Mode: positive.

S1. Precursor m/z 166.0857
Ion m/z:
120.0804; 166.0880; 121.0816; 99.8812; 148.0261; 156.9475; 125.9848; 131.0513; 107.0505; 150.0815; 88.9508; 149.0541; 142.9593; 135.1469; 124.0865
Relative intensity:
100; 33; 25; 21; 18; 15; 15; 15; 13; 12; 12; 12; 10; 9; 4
Likely formula C9H11NO2 ([M+H]+, ion C9H12NO2+). Eluted at 0.8 min.

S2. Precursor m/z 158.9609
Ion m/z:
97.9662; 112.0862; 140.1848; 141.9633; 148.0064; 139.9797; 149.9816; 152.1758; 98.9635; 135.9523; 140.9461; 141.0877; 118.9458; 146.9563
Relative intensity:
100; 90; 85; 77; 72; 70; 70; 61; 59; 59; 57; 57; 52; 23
Best ion formula, uncertain: CH5O5P2+. Another ion of the same compound would help confirm this. Some main peaks are unassigned, so the spectrum may be mixed. Eluted at 0.8 min.

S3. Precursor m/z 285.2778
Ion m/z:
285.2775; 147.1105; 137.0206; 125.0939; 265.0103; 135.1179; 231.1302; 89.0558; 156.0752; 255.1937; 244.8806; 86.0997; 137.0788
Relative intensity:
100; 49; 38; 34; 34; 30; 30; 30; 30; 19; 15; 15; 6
Best ion formula, uncertain: C18H37O2+. This scan alone may not settle the call. Some main peaks are unassigned, so the spectrum may be mixed. Eluted at 0.9 min.

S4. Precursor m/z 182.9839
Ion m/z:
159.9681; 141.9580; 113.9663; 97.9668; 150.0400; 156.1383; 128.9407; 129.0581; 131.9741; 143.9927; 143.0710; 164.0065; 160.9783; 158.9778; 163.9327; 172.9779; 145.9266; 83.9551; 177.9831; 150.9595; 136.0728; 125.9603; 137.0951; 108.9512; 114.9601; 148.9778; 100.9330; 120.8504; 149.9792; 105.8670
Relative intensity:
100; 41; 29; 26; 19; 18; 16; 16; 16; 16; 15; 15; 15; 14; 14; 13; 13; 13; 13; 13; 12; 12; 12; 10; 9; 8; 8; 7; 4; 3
Likely inorganic or metal-containing ion. This scan alone may not settle the call. Eluted at 1.1 min.

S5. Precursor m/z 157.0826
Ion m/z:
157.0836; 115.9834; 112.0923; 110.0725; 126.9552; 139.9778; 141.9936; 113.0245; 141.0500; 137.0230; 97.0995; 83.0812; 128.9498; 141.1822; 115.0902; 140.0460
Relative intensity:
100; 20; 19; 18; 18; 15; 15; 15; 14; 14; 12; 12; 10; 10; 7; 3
Neutral losses: C2H2O3 to 83.0812. Eluted at 0.8 min.

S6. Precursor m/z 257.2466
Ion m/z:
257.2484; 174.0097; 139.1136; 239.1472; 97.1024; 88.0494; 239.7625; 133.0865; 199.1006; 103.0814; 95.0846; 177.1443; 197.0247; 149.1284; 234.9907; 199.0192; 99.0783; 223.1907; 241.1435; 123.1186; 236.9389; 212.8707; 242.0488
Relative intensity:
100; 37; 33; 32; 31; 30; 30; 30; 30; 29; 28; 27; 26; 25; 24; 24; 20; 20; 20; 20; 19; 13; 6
Best ion formula, uncertain: C16H33O2+. This scan alone may not settle the call. Some main peaks are unassigned, so the spectrum may be mixed. Eluted at 0.9 min.

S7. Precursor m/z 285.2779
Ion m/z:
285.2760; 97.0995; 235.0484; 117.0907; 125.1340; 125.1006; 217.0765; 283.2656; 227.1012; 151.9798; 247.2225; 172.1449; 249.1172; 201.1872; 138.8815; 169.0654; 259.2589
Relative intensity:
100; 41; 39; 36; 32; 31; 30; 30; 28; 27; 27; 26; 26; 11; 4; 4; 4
Best ion formula, uncertain: C18H37O2+. Some main peaks are unassigned, so the spectrum may be mixed. Eluted at 1.4 min.

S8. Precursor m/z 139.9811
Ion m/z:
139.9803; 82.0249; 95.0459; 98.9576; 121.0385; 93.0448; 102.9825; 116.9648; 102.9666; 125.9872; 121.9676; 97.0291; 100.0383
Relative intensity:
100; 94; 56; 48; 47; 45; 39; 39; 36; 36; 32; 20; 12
Likely inorganic or metal-containing ion. This scan alone may not settle the call. Eluted at 1.1 min.

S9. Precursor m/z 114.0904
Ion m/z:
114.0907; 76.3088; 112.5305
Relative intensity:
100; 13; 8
The ion is C6H12NO+. This scan alone may not settle the call. Eluted at 1.3 min.

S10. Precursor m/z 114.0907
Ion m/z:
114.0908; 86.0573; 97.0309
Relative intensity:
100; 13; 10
The ion is C6H12NO+. This scan alone may not settle the call. Eluted at 1.3 min.

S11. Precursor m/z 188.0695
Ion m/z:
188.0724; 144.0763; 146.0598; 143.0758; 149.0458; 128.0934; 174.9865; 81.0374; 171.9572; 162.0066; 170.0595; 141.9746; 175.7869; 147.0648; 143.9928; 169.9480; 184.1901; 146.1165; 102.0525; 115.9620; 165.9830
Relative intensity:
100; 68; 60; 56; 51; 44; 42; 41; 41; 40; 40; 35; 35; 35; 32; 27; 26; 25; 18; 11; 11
Neutral losses: H2O to 170.0595, C2H2O to 146.0598. Eluted at 1.0 min.

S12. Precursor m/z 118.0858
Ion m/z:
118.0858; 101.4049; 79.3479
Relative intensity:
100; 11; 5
Best ion formula, uncertain: C5H12NO2+. This scan alone may not settle the call. Eluted at 1.3 min.

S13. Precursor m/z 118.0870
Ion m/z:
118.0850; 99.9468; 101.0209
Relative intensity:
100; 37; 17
Best ion formula, uncertain: C5H12NO2+. This scan alone may not settle the call. Eluted at 0.9 min.

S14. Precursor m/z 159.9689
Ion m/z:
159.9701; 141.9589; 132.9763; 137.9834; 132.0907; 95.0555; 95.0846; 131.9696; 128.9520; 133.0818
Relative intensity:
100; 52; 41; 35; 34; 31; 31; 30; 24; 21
Best ion formula, uncertain: C4H2NO4S+. This scan alone may not settle the call. Some main peaks are unassigned, so the spectrum may be mixed. Eluted at 1.3 min.

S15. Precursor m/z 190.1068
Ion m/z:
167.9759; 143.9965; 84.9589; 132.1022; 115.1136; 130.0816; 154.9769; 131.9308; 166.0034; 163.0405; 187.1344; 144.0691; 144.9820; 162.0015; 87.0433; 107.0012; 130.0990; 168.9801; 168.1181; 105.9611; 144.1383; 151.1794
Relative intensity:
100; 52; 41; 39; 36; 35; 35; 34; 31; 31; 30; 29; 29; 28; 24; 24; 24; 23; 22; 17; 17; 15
Best ion formula, uncertain: C8H16NO4+. This spectrum alone may not be enough to confirm it. Some main peaks are unassigned, so the spectrum may be mixed. Eluted at 0.9 min.

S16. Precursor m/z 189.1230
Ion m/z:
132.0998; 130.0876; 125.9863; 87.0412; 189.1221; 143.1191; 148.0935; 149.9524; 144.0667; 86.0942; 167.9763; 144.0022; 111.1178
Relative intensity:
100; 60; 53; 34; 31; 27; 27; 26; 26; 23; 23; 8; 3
Likely formula C8H16N2O3 ([M+H]+, ion C8H17N2O3+). Some main peaks are unassigned, so the spectrum may be mixed. Eluted at 0.9 min.

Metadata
Organism: Homo sapiens
Acquired on: maXis
Study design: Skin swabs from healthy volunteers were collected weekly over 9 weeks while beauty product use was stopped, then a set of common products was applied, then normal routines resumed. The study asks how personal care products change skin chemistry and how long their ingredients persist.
Clinical group: healthy
Material: skin swab, Foot
Treatment: personal products before study
Method: C18 positive ESI, maXis Q-TOF
Time: week 0
Title: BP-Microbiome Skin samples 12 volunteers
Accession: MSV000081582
